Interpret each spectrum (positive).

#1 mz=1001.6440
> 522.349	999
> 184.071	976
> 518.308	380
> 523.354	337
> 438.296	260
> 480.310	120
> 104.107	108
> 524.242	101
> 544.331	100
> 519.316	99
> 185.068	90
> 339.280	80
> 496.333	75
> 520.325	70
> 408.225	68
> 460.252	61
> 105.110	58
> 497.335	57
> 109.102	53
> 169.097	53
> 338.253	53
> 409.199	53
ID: Small ions: 109.102 C8H13+, 104.107 C5H14NO+. Elutes at 407 s.

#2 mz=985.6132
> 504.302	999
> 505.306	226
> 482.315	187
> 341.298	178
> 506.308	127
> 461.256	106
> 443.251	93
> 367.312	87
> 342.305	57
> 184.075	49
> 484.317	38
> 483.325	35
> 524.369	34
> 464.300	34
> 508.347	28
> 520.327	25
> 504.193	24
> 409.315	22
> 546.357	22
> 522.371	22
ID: A weak lead: LPE 18:0, C23H48NO7P, [2M+Na]+. This ion alone may not settle the call. Elutes at 435 s.
Peak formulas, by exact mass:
- 184.075: C12H10NO+

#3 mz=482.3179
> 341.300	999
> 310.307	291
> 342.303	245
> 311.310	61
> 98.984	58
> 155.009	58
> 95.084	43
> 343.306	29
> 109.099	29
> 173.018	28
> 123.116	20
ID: Ion formula probably C23H49NO7P+. This ion alone may not settle the call. Elutes at 435 s.

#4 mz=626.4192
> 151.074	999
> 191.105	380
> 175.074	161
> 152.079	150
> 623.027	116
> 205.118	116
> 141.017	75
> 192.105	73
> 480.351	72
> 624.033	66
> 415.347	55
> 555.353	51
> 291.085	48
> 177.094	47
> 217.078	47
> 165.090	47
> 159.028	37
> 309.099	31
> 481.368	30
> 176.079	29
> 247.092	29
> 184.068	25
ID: Ion C34H60NO9+, likely [M+NH4]+ of C34H56O9; structure open. Elutes at 441 s.
Peak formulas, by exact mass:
- 141.017: C6H5O4+
- 151.074: C9H11O2+
- 165.090: C10H13O2+
- 175.074: C11H11O2+
- 191.105: C12H15O2+
- 291.085: C15H15O6+
- 555.353: C30H51O9+ (loss of C4H9N)

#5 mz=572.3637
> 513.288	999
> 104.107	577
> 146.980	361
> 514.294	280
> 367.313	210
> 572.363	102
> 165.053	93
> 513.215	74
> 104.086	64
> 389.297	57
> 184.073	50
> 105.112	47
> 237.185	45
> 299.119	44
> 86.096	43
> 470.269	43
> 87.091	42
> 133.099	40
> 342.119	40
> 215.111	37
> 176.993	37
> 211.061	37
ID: Losses from the precursor: C3H9N to 513.288. Small ions: 104.107 C5H14NO+. Possible markers: 104.107 (choline). Elutes at 452 s.

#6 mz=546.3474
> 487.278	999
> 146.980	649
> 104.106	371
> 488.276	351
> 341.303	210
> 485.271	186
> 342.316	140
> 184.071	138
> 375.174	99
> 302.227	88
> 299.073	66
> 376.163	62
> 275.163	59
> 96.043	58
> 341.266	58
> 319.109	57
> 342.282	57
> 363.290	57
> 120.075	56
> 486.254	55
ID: A weak lead: LPC 18:0, C26H54NO7P, [M+Na]+. Elutes at 494 s.
Peak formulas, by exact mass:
- 96.043: C5H6NO+
- 104.106: C5H14NO+
- 146.980: C2H5NaO4P+
- 341.303: C21H41O3+
- 342.316: C24H40N+
- 363.290: C23H39O3+
- 487.278: C23H45NaO7P+ (loss of C3H9N)
- 488.276: C22H44NNaO7P+ (loss of C4H10)

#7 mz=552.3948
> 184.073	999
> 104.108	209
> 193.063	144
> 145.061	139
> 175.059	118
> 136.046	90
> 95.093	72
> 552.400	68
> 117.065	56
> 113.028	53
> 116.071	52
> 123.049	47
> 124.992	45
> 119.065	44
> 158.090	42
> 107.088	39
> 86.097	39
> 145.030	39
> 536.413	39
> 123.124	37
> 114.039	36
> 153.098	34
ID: Small ions: 116.071 C5H10NO2+, 104.108 C5H14NO+. Possible markers: 104.108 (choline). Elutes at 501 s.

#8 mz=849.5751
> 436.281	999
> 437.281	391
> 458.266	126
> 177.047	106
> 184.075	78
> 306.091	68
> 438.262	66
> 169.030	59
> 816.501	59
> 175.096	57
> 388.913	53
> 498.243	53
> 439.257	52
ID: Probably FA 18:1 amide of methionine, C23H43NO3S, as [2M+Na]+. This ion alone may not settle the call. Elutes at 506 s.
Peak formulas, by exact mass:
- 175.096: C8H15O4+

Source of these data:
Species: Mus musculus
Mass spectrometer: maXis
Background: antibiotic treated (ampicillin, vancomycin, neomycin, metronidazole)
Material: ileum
Treatment: gavage of phenylalanocholic, leucocholic and tyrosocholic acid mix
Extract: methanol-water (7:3)
Health: healthy
Method: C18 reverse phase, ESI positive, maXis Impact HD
Study: Antibiotic Mice All Tissue
MassIVE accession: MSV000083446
